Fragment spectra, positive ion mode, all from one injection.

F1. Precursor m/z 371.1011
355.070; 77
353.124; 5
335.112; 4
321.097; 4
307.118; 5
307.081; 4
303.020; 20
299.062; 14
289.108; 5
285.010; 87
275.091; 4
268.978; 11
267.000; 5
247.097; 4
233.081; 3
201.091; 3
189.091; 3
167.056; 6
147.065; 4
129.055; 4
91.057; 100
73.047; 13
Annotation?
Tentatively COC(=O)CCN1CCN(c2cccc(SC(F)(F)F)c2)CC1 or a related isomer (C15H19F3N2O2S, [M+Na]+). Confidence 0.55. Observed at 9.3 min.
Peaks:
91.057 C4H11S+
275.091 C13H17F2O2S+
289.108 C14H19F2O2S+
355.070 C14H15F3N2NaO2S+

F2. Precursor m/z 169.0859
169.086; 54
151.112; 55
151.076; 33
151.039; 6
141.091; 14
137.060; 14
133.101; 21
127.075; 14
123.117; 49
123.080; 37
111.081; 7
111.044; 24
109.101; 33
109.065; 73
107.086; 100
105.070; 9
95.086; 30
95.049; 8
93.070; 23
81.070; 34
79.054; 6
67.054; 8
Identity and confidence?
Mass differences fit H2O to 151.076, CH2O2 to 123.080, C2H4O2 to 109.065, C2H2O3 to 95.086. By mass alone: 151.076 C9H11O2+, 141.091 C8H13O2+, 137.060 C8H9O2+, 127.075 C7H11O2+, 123.080 C8H11O+, 111.081 C7H11O+, 111.044 C6H7O2+, 109.101 C8H13+, 109.065 C7H9O+, 107.086 C8H11+, 105.070 C8H9+, 95.086 C7H11+, 95.049 C6H7O+, 93.070 C7H9+, 81.070 C6H9+, 79.054 C6H7+, 67.054 C5H7+. Formula: undetermined. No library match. Observed at 9.3 min.

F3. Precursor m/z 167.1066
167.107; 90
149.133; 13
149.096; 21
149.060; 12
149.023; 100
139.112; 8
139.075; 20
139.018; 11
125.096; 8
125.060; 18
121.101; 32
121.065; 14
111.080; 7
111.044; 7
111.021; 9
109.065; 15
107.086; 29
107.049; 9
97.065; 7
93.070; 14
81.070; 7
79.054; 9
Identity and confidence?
Likely formula C10H14O2 ([M+H]+, ion C10H15O2+). Confidence 0.78. Observed at 9.4 min.
Peaks:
79.054 C6H7+
81.070 C6H9+
93.070 C7H9+
97.065 C6H9O+
107.049 C7H7O+
107.086 C8H11+
109.065 C7H9O+
111.044 C6H7O2+
111.080 C7H11O+
121.065 C8H9O+
121.101 C9H13+
125.060 C7H9O2+
125.096 C8H13O+
139.075 C8H11O2+
139.112 C9H15O+
149.096 C10H13O+
167.107 C10H15O2+ (precursor)

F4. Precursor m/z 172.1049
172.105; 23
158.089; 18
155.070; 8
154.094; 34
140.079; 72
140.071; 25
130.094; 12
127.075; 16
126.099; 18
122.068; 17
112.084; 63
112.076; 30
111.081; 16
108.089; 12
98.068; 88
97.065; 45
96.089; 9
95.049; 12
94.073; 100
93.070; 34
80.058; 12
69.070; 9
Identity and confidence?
The ion is C9H15O3+. What was isolated is the M+1 isotope of that ion. Observed at 9.4 min.

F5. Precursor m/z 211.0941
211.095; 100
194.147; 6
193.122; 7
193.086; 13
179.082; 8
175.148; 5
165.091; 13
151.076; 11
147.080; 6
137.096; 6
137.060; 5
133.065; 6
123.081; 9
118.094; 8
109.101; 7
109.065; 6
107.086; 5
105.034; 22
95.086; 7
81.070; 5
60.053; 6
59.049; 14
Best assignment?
Best ion formula, uncertain: C9H16NaO4+. This spectrum alone may not be enough to confirm it. Confidence 0.73. Observed at 9.4 min.
Peaks:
59.049 C3H7O+
81.070 C6H9+
95.086 C7H11+
105.034 C7H5O+
107.086 C8H11+
109.065 C7H9O+
109.101 C8H13+
123.081 C8H11O+
133.065 C9H9O+
137.060 C8H9O2+
137.096 C9H13O+
151.076 C9H11O2+
211.095 C9H16NaO4+ (precursor)

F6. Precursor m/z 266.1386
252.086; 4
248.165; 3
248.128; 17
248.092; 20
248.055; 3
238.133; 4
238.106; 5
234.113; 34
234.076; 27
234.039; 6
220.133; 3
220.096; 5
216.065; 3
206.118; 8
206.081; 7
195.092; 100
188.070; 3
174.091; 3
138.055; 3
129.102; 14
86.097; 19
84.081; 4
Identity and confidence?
Best ion formula, uncertain: C14H20NO4+. This spectrum alone may not be enough to confirm it. Observed at 9.4 min.

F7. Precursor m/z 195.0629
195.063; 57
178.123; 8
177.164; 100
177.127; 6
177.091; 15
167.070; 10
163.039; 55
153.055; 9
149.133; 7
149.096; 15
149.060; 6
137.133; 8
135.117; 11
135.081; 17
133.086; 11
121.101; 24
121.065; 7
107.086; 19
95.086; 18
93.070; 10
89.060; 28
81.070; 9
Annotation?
The ion is C8H12NaO4+. This ion alone may not settle the call. Some main peaks are unassigned, so the spectrum may be mixed. Observed at 9.4 min.

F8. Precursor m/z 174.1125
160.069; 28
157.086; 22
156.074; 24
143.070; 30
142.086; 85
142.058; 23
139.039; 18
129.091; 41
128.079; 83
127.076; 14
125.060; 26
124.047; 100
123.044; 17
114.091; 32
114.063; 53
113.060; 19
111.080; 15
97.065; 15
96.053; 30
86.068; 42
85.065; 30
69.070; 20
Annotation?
Best ion formula, uncertain: C8H16NO3+. Observed at 9.4 min.

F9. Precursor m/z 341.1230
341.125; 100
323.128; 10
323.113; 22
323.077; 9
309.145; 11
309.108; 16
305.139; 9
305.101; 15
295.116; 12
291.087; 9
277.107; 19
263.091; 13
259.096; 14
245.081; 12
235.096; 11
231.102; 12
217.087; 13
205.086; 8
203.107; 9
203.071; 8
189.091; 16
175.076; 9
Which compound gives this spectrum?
Likely formula C16H20O8 ([M+H]+, ion C16H21O8+). Confidence 0.89. Observed at 9.4 min.
Peaks:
175.076 C11H11O2+
189.091 C12H13O2+
203.071 C12H11O3+
203.107 C13H15O2+
205.086 C12H13O3+
217.087 C13H13O3+
231.102 C14H15O3+
235.096 C13H15O4+
245.081 C14H13O4+
259.096 C15H15O4+
263.091 C14H15O5+
277.107 C15H17O5+
291.087 C15H15O6+
323.113 C16H19O7+
341.125 C16H21O8+ (precursor)

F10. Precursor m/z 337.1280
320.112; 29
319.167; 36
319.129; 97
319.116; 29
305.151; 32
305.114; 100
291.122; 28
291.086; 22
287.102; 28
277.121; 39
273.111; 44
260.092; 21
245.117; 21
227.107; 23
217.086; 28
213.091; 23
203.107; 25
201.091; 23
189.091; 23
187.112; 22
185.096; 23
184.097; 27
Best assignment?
Probably not a sample metabolite as such: calcium adduct ion, CaC11H25N2O7+. Confidence 0.55. Observed at 9.4 min.

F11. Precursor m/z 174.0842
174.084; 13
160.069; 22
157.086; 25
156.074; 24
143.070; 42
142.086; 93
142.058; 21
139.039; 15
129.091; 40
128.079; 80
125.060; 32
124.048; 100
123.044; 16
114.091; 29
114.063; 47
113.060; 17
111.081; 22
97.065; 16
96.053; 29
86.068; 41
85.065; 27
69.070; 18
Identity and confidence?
The ion is C8H13O4+. What was isolated is the M+1 isotope of that ion. Observed at 9.4 min.

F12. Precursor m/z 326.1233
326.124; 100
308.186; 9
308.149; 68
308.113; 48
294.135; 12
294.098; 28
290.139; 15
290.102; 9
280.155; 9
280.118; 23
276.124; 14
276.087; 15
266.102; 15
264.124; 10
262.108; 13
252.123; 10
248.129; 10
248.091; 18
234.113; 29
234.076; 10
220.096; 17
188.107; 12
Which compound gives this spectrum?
Likely formula C15H19NO7 ([M+H]+, ion C15H20NO7+). A better scan would help confirm this. Confidence 0.84. Observed at 9.5 min.
Peaks:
188.107 C12H14NO+
220.096 C12H14NO3+
234.076 C12H12NO4+
234.113 C13H16NO3+
248.129 C14H18NO3+
252.123 C13H18NO4+
262.108 C14H16NO4+
264.124 C14H18NO4+
266.102 C13H16NO5+
276.087 C14H14NO5+
280.118 C14H18NO5+
290.102 C15H16NO5+
294.098 C14H16NO6+
308.113 C15H18NO6+
326.124 C15H20NO7+ (precursor)

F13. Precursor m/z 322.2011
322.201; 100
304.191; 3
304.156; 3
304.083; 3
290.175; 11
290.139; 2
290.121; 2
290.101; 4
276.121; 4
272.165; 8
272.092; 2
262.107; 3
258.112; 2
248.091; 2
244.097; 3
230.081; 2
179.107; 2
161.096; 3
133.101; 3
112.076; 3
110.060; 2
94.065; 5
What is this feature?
Best ion formula, uncertain: C18H28NO4+. Confidence 0.84. Observed at 9.5 min.
Peaks:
94.065 C6H8N+
110.060 C6H8NO+
112.076 C6H10NO+
133.101 C10H13+
161.096 C11H13O+
179.107 C11H15O2+
272.165 C17H22NO2+
290.175 C17H24NO3+
304.191 C18H26NO3+
322.201 C18H28NO4+ (precursor)

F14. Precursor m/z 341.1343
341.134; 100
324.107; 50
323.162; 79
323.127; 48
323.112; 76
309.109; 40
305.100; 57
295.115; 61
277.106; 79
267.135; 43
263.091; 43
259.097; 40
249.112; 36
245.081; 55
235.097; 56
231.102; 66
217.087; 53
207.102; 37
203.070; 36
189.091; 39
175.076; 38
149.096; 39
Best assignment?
Best ion formula, uncertain: C15H21N2O7+. This ion alone may not settle the call. Confidence 0.81. Observed at 9.5 min.
Peaks:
149.096 C10H13O+
175.076 C11H11O2+
189.091 C12H13O2+
203.070 C12H11O3+
207.102 C12H15O3+
217.087 C13H13O3+
231.102 C14H15O3+
235.097 C13H15O4+
245.081 C14H13O4+
249.112 C14H17O4+
263.091 C14H15O5+
267.135 C13H19N2O4+
309.109 C14H17N2O6+
324.107 C15H18NO7+
341.134 C15H21N2O7+ (precursor)

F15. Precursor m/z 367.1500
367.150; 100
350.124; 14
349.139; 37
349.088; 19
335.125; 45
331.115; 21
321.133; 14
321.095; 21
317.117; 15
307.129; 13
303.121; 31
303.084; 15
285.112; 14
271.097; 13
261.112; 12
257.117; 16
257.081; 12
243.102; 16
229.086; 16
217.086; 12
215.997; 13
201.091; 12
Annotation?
Best ion formula, uncertain: C17H23N2O7+. This ion alone may not settle the call. Confidence 0.55. Observed at 9.5 min.
Peaks:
201.091 C13H13O2+
217.086 C13H13O3+
229.086 C14H13O3+
243.102 C15H15O3+
257.081 C15H13O4+
257.117 C16H17O3+
261.112 C15H17O4+
271.097 C16H15O4+
307.129 C15H19N2O5+
335.125 C16H19N2O6+
349.139 C17H21N2O6+
350.124 C17H20NO7+
367.150 C17H23N2O7+ (precursor)

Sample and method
Source given for the study: environmental samples
Study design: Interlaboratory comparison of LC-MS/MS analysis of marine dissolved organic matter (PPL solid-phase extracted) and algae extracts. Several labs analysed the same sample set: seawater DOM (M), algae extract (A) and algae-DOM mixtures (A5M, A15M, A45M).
Material: algae extract 45% in marine DOM
Method: laboratory 24
Extract: PPL solid-phase extraction
Title: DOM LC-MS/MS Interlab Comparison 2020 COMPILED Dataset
